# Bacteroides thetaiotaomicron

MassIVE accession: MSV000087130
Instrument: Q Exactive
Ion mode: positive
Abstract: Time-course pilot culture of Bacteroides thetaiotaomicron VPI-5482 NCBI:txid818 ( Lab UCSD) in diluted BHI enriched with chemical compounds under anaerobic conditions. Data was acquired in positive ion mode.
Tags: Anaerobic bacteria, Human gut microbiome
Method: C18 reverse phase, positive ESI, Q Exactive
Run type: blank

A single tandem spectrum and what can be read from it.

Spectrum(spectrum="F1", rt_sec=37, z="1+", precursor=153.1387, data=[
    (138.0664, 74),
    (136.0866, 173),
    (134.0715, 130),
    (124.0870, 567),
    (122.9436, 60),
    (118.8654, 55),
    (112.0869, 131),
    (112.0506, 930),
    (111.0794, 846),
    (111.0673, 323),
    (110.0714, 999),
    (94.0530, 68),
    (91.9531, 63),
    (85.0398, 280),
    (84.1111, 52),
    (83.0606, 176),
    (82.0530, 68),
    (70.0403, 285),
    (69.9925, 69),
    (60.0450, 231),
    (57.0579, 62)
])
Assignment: No confident formula. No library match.
